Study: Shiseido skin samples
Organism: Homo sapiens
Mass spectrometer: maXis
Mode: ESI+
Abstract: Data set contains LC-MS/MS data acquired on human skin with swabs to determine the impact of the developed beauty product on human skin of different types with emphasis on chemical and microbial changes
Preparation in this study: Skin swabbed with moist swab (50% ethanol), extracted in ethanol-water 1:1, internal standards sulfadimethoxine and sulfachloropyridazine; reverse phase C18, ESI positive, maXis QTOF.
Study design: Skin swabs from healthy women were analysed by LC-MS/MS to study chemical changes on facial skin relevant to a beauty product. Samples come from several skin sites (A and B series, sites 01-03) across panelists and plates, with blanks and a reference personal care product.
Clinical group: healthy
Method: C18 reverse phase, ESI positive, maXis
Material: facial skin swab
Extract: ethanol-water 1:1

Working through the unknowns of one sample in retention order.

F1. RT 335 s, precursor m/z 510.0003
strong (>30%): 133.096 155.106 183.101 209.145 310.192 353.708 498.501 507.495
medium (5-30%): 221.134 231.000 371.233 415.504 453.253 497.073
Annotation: Small ions: 133.096 C5H13N2O2+. No formula scored well. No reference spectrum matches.

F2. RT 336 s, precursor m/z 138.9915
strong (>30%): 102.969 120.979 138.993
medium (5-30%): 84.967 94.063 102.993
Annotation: Likely inorganic or metal-containing ion. A better scan would help confirm this.

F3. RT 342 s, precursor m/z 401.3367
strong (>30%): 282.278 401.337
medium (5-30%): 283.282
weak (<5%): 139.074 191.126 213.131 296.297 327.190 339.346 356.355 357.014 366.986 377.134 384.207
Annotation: Ion C22H45N2O4+, likely [M+H]+ of C22H44N2O4; structure open. A better scan would help confirm this.
Peaks: 401.337 C22H45N2O4+ (precursor); 282.278 C18H36NO+
Ranked candidates for C22H44N2O4 [M+H]+: CCCCCCCCCCCCCCCC(=O)NCCN(CCO)CC(=O)O 38%; something else 62%

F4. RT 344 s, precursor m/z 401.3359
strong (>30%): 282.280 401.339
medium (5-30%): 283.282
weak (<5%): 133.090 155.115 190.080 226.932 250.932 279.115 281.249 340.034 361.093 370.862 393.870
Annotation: Tentatively CCCCCCCCCCCCCCCC(=O)NCCN(CCO)CC(=O)O or a related isomer (C22H44N2O4, [M+H]+).
Peaks: 401.339 C22H45N2O4+ (precursor); 282.280 C18H36NO+; 281.249 C18H33O2+
Ranked candidates for C22H44N2O4 [M+H]+: CCCCCCCCCCCCCCCC(=O)NCCN(CCO)CC(=O)O 51%; something else 49%

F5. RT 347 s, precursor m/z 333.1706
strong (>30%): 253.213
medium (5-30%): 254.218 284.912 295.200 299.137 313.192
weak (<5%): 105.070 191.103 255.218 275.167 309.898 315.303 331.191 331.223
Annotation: Tentatively C12-ae1s (tentative), CCCCCCCCCCCCOCCOS(=O)(=O)O or a related isomer (C14H30O5S, [M+Na]+). Likely class: Organic sulfuric acids and derivatives.
Peaks: 275.167 C14H27O3S+ (H3NaO2 lost); 253.213 C14H30NaO2+ (SO3 lost); 105.070 C8H9+
Ranked candidates for C14H30O5S [M+Na]+: C12-ae1s (tentative), CCCCCCCCCCCCOCCOS(=O)(=O)O 62%; 2-hydroxytetradecyl hydrogen sulfate, CCCCCCCCCCCCC(O)COS(=O)(=O)O 3%; something else 35%

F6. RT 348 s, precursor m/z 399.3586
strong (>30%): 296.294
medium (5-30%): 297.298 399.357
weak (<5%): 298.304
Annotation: Likely pendecamaine, CCCCCCCCCCCCCCCC(=O)NCCC[N+](C)(C)CC(=O)[O-] or a close isomer (C23H46N2O3, [M+H]+). Likely class: Carboxylic acids and derivatives.
Peaks: 399.357 C23H47N2O3+ (precursor); 296.294 C19H38NO+
Ranked candidates for C23H46N2O3 [M+H]+: pendecamaine, CCCCCCCCCCCCCCCC(=O)NCCC[N+](C)(C)CC(=O)[O-] 80%; something else 20%

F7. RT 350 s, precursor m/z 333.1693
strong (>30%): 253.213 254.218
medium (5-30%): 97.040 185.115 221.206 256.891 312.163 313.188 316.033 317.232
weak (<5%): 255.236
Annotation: Tentatively C12-ae1s (tentative), CCCCCCCCCCCCOCCOS(=O)(=O)O or a related isomer (C14H30O5S, [M+Na]+). Likely class: Organic sulfuric acids and derivatives. A better scan would help confirm this.
Peaks: 253.213 C14H30NaO2+ (SO3 lost); 185.115 C8H18NaO3+
Ranked candidates for C14H30O5S [M+Na]+: C12-ae1s (tentative), CCCCCCCCCCCCOCCOS(=O)(=O)O 59%; something else 41%

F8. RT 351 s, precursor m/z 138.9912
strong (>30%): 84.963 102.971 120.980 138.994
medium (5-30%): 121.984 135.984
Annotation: Likely inorganic or metal-containing ion.

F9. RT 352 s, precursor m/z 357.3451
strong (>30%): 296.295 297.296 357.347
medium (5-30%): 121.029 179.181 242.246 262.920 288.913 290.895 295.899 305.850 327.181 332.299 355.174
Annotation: Ion formula probably C21H45N2O2+. A better scan would help confirm this.

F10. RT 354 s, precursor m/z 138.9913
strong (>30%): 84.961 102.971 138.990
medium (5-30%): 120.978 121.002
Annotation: Reads as calcium adduct ion (CaCH7O5+).

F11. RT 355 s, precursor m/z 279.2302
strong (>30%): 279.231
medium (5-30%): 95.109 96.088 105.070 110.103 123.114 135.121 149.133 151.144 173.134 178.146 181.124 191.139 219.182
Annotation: Ion formula probably C18H31O2+. A better scan would help confirm this.

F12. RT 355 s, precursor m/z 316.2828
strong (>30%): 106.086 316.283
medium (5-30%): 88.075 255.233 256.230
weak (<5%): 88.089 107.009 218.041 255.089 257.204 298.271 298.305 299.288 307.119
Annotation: Ion C18H38NO3+, likely [M+H]+ of C18H37NO3; structure open.
Peaks: 316.283 C18H38NO3+ (precursor); 298.271 C18H36NO2+ (H2O lost); 256.230 C15H30NO2+ (C3H8O lost); 255.233 C16H31O2+ (C2H7NO lost); 106.086 C4H12NO2+; 88.075 C4H10NO+
Ranked candidates for C18H37NO3 [M+H]+: N,N-bis(2-hydroxyethyl)tetradecanamide, CCCCCCCCCCCCCC(=O)N(CCO)CCO 30%; something else 70%

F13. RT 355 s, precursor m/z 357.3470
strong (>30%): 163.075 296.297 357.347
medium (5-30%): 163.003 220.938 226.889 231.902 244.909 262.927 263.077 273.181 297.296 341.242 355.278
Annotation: Composition C21H45N2O2+; not identified further. A better scan would help confirm this.

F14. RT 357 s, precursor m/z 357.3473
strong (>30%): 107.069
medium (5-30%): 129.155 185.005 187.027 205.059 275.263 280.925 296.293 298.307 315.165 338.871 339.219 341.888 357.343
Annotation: Composition C21H45N2O2+; not identified further. A better scan would help confirm this. Some main peaks are unassigned, so the spectrum may be mixed.

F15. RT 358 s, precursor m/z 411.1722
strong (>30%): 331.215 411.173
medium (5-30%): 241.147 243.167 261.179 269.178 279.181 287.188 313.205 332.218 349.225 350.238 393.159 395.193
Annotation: Neutral losses: H2O to 393.159, SO3 to 331.215. Candidate ion formulas, none certain: C23H27N2O3S+ (70% of fragment height). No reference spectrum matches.
